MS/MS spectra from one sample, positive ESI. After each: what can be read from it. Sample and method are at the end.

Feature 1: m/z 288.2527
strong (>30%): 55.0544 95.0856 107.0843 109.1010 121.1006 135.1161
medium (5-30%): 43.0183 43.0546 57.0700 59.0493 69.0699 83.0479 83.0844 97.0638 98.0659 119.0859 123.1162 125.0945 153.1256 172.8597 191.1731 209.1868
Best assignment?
Ion C16H34NO3+, likely [M+NH4]+ of C16H30O3; structure open. Confidence 0.88.
Fragment ions: 43.0183 = C2H3O+; 43.0546 = C3H7+; 55.0544 = C4H7+; 57.0700 = C4H9+; 59.0493 = C3H7O+; 69.0699 = C5H9+; 83.0479 = C5H7O+; 83.0844 = C6H11+; 95.0856 = C7H11+; 97.0638 = C6H9O+; 107.0843 = C8H11+; 109.1010 = C8H13+; 119.0859 = C9H11+; 121.1006 = C9H13+; 123.1162 = C9H15+; 135.1161 = C10H15+
Candidates for C16H30O3 [M+NH4]+, with the chance of each: 7-(2-hydroxyethoxy)-2,4,7,9-tetramethyldec-5-yn-4-ol, CC(C)CC(C)(O)C#CC(C)(CC(C)C)OCCO, p=0.18; none of these, p=0.82

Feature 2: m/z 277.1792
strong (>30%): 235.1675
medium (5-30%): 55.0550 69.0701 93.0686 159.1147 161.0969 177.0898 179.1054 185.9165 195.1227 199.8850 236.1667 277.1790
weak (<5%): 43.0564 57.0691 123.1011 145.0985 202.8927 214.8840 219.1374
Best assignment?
Ion C17H25O3+, likely [M+H]+ of C17H24O3; structure open. Confidence 0.81.
Fragment ions: 55.0550 = C4H7+; 57.0691 = C4H9+; 69.0701 = C5H9+; 177.0898 = C11H13O2+; 179.1054 = C11H15O2+; 219.1374 = C14H19O2+; 235.1675 = C15H23O2+; 277.1790 = C17H25O3+ precursor

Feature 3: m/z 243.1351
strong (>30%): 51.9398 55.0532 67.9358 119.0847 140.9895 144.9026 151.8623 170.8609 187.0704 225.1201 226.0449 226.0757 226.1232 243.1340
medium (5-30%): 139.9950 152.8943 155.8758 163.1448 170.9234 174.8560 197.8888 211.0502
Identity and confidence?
By mass alone: 119.0847 C9H11+, 55.0532 C4H7+. No formula scored well. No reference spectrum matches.

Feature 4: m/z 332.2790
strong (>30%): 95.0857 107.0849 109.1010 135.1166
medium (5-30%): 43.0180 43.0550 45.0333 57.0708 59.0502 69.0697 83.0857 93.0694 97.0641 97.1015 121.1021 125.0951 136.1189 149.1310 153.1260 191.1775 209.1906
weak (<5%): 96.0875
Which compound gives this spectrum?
Ion C18H38NO4+, likely [M+NH4]+ of C18H34O4; structure open. Confidence 0.87.
Fragment ions: 43.0180 = C2H3O+; 43.0550 = C3H7+; 45.0333 = C2H5O+; 69.0697 = C5H9+; 83.0857 = C6H11+; 93.0694 = C7H9+; 95.0857 = C7H11+; 97.0641 = C6H9O+; 97.1015 = C7H13+; 107.0849 = C8H11+; 109.1010 = C8H13+; 125.0951 = C8H13O+; 135.1166 = C10H15+; 153.1260 = C10H17O+
Candidates for C18H34O4 [M+NH4]+, with the chance of each: CC(C)CC(C)(C#CC(C)(CC(C)C)OCCO)OCCO, p=0.29; none of these, p=0.71

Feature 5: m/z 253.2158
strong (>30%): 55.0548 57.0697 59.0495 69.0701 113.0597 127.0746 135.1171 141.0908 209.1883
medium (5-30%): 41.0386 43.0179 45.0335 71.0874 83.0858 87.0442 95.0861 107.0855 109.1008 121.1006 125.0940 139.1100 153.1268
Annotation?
Ion C16H29O2+, likely [M+H]+ of C16H28O2; structure open. Confidence 0.77.
Fragment ions: 41.0386 = C3H5+; 43.0179 = C2H3O+; 45.0335 = C2H5O+; 55.0548 = C4H7+; 57.0697 = C4H9+; 59.0495 = C3H7O+; 69.0701 = C5H9+; 83.0858 = C6H11+; 87.0442 = C4H7O2+; 95.0861 = C7H11+; 107.0855 = C8H11+; 109.1008 = C8H13+; 113.0597 = C6H9O2+; 121.1006 = C9H13+; 127.0746 = C7H11O2+; 135.1171 = C10H15+; 141.0908 = C8H13O2+; 153.1268 = C10H17O+; 209.1883 = C14H25O+

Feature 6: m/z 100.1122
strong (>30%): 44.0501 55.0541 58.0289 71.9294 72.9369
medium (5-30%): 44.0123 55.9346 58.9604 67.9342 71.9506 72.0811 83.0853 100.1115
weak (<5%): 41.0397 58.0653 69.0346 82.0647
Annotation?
Ion C6H14N+, likely [M+H]+ of C6H13N; structure open. Much of the strong signal is not assigned to this ion.

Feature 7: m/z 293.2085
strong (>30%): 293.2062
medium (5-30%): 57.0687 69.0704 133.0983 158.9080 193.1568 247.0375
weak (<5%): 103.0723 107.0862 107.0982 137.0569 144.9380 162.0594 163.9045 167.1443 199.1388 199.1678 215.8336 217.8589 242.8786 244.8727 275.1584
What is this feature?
By mass alone: 69.0704 C5H9+, 57.0687 C4H9+. No formula scored well. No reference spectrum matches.

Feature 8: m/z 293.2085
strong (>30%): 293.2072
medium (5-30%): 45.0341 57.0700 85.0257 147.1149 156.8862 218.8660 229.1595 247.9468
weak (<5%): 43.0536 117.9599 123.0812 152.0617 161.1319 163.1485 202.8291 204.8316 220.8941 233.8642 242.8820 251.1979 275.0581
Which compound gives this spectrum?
Precursor loses C2H2O to 251.1979. By mass alone: 57.0700 C4H9+, 45.0341 C2H5O+, 43.0536 C3H7+. No formula scored well. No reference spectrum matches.

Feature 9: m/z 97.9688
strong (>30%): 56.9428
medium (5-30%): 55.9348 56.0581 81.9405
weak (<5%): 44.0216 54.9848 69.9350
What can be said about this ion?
Reads as inorganic or metal-containing ion. Confidence 0.80.

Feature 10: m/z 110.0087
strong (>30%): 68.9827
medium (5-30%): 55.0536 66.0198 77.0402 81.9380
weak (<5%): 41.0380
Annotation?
Reads as inorganic or metal-containing ion. Confidence 0.80.

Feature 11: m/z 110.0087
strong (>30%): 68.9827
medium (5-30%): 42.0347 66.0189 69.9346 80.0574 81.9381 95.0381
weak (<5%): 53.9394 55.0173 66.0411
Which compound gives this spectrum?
Reads as inorganic or metal-containing ion. Confidence 0.80.

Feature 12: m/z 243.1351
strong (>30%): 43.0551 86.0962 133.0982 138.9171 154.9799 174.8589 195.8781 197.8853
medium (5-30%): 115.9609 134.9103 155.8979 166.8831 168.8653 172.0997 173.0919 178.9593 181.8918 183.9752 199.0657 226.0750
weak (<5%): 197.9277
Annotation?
By mass alone: 86.0962 C5H12N+, 43.0551 C3H7+. Commonly read as 86.0962 (leucine or isoleucine immonium), though other structures fit. No formula scored well. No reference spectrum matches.

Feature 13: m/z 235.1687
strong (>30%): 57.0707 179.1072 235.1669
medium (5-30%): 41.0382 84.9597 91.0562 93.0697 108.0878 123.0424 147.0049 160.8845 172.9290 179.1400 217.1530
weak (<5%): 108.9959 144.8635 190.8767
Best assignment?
By mass alone: 93.0697 C7H9+, 57.0707 C4H9+, 41.0382 C3H5+. Ranked ion formulas (unconfirmed): C15H23O2+ 0.42. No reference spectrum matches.

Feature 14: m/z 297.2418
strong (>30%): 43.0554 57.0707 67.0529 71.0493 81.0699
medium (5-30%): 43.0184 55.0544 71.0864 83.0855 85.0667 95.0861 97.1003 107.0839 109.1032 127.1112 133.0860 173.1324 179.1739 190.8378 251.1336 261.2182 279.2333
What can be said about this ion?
By mass alone: 133.0860 C6H13O3+, 97.1003 C7H13+, 95.0861 C7H11+, 83.0855 C6H11+, 81.0699 C6H9+, 71.0493 C4H7O+, 57.0707 C4H9+, 55.0544 C4H7+, 43.0184 C2H3O+. No formula scored well. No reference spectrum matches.

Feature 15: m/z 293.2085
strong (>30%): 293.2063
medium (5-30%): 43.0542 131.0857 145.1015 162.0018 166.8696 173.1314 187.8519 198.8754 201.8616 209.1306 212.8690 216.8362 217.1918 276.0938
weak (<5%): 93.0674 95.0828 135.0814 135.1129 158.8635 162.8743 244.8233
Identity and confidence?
By mass alone: 173.1314 C13H17+, 43.0542 C3H7+. No formula scored well. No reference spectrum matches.

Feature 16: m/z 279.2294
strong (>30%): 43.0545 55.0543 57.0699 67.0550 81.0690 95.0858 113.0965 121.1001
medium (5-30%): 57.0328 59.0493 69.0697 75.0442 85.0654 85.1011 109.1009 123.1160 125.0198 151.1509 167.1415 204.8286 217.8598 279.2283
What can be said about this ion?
By mass alone: 123.1160 C9H15+, 121.1001 C9H13+, 113.0965 C7H13O+, 85.1011 C6H13+, 85.0654 C5H9O+, 81.0690 C6H9+, 75.0442 C3H7O2+, 69.0697 C5H9+, 67.0550 C5H7+, 59.0493 C3H7O+, 57.0699 C4H9+, 57.0328 C3H5O+, 55.0543 C4H7+, 43.0545 C3H7+. Ranked ion formulas (unconfirmed): C16H32NaO2+ 0.09. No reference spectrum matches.

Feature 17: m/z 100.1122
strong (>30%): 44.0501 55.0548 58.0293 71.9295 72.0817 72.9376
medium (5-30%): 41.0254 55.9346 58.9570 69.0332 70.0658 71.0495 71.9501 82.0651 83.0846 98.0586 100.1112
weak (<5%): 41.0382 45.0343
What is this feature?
Ion C6H14N+, likely [M+H]+ of C6H13N; structure open. Much of the strong signal is not assigned to this ion.

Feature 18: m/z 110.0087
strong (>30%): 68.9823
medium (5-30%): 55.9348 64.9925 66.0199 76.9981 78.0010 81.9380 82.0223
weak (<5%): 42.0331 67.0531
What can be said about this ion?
Reads as inorganic or metal-containing ion. Confidence 0.80.

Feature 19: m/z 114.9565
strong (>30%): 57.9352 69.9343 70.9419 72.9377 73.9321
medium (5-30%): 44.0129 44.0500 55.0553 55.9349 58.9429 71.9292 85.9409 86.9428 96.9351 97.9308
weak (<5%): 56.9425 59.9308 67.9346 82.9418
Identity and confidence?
Reads as inorganic or metal-containing ion. Confidence 0.80.

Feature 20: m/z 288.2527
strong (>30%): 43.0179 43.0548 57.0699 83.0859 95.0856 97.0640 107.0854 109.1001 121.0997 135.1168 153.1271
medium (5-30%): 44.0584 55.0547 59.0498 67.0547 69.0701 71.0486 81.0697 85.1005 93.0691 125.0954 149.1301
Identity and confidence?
Ion C16H34NO3+, likely [M+NH4]+ of C16H30O3; structure open. Confidence 0.88.
Fragment ions: 43.0179 = C2H3O+; 43.0548 = C3H7+; 55.0547 = C4H7+; 57.0699 = C4H9+; 59.0498 = C3H7O+; 67.0547 = C5H7+; 69.0701 = C5H9+; 71.0486 = C4H7O+; 81.0697 = C6H9+; 83.0859 = C6H11+; 85.1005 = C6H13+; 93.0691 = C7H9+; 95.0856 = C7H11+; 97.0640 = C6H9O+; 107.0854 = C8H11+; 109.1001 = C8H13+; 125.0954 = C8H13O+; 135.1168 = C10H15+; 153.1271 = C10H17O+
Candidates for C16H30O3 [M+NH4]+, with the chance of each: 7-(2-hydroxyethoxy)-2,4,7,9-tetramethyldec-5-yn-4-ol, CC(C)CC(C)(O)C#CC(C)(CC(C)C)OCCO, p=0.18; none of these, p=0.82

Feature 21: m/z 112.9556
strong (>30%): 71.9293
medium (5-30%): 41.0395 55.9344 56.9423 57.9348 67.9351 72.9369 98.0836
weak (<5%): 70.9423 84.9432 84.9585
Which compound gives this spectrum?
Reads as inorganic or metal-containing ion. Confidence 0.80.

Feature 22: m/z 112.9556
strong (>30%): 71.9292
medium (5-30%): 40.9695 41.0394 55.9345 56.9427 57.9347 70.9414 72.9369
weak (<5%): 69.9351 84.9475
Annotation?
Reads as inorganic or metal-containing ion. Confidence 0.80.

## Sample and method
Organism: Homo sapiens
MS platform: 6545 Q-TOF LC/MS
Study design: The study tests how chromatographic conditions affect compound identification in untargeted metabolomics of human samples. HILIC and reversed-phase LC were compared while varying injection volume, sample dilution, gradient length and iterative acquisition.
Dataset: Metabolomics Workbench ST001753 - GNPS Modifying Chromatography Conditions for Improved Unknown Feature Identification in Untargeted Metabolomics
